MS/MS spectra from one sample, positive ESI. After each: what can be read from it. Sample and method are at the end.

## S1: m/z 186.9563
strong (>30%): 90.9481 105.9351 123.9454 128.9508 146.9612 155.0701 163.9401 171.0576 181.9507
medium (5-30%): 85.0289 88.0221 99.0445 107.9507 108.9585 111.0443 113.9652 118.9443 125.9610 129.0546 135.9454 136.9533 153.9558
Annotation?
Likely inorganic or metal-containing ion. Elutes at 0.7 min.

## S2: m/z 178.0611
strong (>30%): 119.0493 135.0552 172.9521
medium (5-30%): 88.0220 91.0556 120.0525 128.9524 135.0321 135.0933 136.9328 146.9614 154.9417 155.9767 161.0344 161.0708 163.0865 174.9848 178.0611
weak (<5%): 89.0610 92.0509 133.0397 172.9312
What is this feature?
The ion is C8H8N3O2+. Elutes at 0.7 min.

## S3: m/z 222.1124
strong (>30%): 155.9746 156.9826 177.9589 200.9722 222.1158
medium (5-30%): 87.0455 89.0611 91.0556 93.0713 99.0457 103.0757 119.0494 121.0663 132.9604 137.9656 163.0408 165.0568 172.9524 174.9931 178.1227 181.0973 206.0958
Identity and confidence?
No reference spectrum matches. No confident formula. Losses from the precursor: CO2 to 178.1227, C5H7NO3 to 93.0713. By mass alone: 103.0757 C5H11O2+. Elutes at 0.8 min.

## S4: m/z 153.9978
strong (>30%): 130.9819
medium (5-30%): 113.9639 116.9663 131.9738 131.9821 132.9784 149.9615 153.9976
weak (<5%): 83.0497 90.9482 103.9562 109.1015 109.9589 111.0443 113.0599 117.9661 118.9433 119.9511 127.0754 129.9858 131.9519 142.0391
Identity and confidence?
Likely inorganic or metal-containing ion. Elutes at 0.8 min.

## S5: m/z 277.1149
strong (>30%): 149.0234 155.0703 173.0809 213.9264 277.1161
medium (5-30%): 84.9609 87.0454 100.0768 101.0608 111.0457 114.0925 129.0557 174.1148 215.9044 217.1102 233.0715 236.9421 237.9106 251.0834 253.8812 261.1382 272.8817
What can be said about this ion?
Best ion formula, uncertain: C12H18N2NaO4+. This ion alone may not settle the call. Elutes at 0.8 min.

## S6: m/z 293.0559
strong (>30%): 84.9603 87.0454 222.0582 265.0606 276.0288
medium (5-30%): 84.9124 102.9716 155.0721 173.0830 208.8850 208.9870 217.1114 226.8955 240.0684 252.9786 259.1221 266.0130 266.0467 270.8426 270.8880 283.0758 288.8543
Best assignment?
Probably not a sample metabolite as such: iron adduct ion, FeC10H18N2O3Na+. This scan alone may not settle the call. Elutes at 0.8 min.

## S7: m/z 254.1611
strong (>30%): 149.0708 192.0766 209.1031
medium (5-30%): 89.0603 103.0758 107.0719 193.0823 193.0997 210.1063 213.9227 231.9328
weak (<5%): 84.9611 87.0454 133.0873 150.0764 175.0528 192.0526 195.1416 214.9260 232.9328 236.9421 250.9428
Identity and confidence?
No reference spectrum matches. No confident formula. Losses from the precursor: C2H7N to 209.1031. By mass alone: 103.0758 C5H11O2+, 89.0603 C4H9O2+. Elutes at 0.8 min.

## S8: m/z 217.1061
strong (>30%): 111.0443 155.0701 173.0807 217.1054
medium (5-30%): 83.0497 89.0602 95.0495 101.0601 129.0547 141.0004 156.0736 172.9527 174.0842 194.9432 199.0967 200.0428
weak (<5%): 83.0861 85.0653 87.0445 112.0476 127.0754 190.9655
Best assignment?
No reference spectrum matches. Candidate ion formulas, none certain: C10H17O5+ (score 0.76, explains 70%). If right, neutral C10H16O5, [M+H]+. Assuming C10H17O5+: fragments: 199.0967 C10H15O4+, 173.0807 C8H13O4+, 129.0547 C6H9O3+, 127.0754 C7H11O2+, 111.0443 C6H7O2+, 101.0601 C5H9O2+, 95.0495 C6H7O+, 89.0602 C4H9O2+, 83.0497 C5H7O+. Elutes at 0.8 min.

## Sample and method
Source: Homo sapiens
Instrument: Q Exactive
Preparation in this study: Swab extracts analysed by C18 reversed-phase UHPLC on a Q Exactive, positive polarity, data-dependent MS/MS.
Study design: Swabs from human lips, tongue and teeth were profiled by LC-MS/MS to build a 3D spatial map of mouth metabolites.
Method: C18 RP-UHPLC, Q Exactive, positive mode
Material: mouth swab
Title: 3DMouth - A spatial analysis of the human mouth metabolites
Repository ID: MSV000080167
